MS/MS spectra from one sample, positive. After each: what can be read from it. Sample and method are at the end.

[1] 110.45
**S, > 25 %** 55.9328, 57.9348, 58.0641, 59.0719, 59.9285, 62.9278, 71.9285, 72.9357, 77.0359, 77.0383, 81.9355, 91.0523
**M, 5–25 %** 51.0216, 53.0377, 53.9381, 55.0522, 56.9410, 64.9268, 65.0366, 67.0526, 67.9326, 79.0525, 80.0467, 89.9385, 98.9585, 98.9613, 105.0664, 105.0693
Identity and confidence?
No confident formula. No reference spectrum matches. Retention 24.4 min.

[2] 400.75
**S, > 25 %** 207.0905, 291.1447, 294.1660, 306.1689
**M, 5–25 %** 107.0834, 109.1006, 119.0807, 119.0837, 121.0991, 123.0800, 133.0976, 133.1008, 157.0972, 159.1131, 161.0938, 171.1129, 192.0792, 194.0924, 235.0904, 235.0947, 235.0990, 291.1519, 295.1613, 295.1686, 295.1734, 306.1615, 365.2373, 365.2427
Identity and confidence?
Fragments with one fitting formula: 171.1129 C8H15N2O2+, 159.1131 C7H15N2O2+. No confident formula. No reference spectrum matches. Retention 24.4 min.

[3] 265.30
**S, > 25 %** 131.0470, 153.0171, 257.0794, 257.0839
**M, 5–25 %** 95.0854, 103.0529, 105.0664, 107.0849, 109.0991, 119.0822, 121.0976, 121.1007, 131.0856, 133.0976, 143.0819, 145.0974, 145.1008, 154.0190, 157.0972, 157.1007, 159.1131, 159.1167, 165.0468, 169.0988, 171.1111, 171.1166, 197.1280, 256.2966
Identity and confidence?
No confident formula. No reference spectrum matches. Retention 24.4 min.

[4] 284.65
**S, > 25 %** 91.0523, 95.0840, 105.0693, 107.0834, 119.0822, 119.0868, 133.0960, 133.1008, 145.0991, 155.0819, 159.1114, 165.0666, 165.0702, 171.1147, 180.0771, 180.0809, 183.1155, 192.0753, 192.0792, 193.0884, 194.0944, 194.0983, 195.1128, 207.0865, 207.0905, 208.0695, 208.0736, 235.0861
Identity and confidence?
No confident formula. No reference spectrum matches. Retention 24.4 min.

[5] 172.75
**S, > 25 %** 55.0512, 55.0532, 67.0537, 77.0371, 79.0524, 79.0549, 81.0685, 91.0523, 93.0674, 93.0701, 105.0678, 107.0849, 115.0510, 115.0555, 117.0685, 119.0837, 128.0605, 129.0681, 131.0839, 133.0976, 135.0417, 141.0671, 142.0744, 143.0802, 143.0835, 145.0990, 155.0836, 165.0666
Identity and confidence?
No confident formula. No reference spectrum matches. Retention 24.3 min.

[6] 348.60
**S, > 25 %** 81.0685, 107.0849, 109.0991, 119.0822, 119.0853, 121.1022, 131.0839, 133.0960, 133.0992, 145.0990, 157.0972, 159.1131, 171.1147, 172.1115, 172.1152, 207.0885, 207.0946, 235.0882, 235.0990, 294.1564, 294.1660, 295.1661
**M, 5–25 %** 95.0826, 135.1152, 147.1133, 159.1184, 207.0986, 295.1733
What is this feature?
Fragments with one fitting formula: 147.1133 C6H15N2O2+, 119.0853 C9H11+. No confident formula. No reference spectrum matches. Retention 24.3 min.

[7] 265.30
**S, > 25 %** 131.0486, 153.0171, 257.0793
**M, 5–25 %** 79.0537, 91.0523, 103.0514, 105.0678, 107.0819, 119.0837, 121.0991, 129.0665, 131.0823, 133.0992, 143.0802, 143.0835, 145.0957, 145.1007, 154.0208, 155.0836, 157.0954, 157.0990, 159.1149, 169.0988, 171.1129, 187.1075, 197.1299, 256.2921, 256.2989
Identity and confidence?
No confident formula. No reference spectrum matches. Retention 24.3 min.

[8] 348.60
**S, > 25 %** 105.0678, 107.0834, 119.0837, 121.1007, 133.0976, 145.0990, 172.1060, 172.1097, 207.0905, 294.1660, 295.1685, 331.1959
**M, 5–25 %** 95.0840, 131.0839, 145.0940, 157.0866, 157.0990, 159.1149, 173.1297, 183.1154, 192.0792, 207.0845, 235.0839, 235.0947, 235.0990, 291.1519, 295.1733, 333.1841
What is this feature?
No confident formula. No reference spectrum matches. Retention 24.3 min.

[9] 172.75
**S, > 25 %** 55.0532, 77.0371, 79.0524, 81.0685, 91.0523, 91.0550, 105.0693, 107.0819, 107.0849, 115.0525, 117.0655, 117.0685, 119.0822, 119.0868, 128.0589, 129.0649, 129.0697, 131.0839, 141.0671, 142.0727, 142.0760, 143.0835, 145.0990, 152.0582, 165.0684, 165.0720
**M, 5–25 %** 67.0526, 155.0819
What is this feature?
No confident formula. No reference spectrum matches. Retention 24.3 min.

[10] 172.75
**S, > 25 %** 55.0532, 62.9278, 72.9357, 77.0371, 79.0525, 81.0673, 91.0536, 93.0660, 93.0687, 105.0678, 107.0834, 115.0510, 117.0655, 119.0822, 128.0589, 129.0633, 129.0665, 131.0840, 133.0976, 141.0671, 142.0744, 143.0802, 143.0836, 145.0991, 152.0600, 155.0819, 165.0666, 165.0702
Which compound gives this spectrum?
No confident formula. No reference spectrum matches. Retention 24.4 min.

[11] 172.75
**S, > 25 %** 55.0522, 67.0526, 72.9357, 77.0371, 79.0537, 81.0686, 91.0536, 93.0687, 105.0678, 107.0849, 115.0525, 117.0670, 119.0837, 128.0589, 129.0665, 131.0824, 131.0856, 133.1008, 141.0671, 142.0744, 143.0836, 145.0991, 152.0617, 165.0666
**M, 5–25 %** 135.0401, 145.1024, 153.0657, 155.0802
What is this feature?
No confident formula. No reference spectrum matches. Retention 24.4 min.

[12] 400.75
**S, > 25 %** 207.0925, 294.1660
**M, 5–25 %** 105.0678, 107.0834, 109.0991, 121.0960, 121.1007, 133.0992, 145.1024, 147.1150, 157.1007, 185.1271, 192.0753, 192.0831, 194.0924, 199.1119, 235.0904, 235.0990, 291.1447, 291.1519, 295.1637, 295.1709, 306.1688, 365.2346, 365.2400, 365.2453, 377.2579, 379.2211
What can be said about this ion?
No confident formula. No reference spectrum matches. Retention 24.3 min.

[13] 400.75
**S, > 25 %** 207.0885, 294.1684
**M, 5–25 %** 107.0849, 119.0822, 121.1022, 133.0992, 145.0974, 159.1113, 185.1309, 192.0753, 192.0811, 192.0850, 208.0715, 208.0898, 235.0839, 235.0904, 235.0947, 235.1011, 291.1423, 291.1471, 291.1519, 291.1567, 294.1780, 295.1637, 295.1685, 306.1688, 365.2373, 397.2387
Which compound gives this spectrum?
No confident formula. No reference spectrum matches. Retention 24.3 min.

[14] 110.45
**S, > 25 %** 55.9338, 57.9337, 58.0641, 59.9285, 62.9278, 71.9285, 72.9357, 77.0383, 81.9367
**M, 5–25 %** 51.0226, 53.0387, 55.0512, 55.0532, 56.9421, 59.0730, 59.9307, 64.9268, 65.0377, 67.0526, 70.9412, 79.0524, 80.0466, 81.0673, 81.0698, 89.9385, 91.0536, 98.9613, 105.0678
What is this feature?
No confident formula. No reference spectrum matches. Retention 24.3 min.

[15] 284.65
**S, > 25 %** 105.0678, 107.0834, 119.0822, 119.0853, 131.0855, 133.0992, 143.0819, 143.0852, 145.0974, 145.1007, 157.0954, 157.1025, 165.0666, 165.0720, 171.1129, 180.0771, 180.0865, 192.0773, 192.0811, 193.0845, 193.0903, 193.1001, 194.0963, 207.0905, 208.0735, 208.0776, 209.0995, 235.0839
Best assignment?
No confident formula. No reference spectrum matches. Retention 24.3 min.

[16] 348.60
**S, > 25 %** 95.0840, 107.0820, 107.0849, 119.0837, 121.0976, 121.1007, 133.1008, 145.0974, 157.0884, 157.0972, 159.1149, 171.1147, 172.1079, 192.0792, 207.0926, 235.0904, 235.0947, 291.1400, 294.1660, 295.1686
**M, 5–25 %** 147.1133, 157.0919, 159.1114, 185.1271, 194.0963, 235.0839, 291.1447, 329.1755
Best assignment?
Fragments with one fitting formula: 147.1133 C6H15N2O2+, 121.0976 C4H13N2O2+, 107.0820 C3H11N2O2+. No confident formula. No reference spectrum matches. Retention 24.4 min.

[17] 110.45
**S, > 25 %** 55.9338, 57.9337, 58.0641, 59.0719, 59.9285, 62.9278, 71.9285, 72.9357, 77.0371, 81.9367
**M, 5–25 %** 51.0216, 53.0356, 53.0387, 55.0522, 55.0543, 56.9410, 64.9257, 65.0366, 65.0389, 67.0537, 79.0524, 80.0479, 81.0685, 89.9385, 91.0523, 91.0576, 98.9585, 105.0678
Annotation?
No confident formula. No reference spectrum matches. Retention 24.3 min.

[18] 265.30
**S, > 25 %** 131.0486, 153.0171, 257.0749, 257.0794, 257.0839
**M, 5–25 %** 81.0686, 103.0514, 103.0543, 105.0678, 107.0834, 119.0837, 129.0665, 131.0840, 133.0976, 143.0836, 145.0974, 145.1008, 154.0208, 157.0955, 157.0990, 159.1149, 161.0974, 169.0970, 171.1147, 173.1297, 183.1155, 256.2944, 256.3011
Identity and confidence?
No confident formula. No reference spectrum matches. Retention 24.4 min.

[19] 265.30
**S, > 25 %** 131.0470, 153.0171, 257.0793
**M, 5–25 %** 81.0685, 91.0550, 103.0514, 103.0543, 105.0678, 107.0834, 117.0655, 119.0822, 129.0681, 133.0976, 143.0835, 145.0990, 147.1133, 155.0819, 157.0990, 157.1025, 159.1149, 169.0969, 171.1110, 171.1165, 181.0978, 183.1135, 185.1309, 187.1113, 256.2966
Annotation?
No confident formula. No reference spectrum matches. Retention 24.3 min.

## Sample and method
Organism listed for the study: Water
Material: river water passive sampler extract
Method: in-house method, reversed-phase LC-HRMS
Keywords: Network
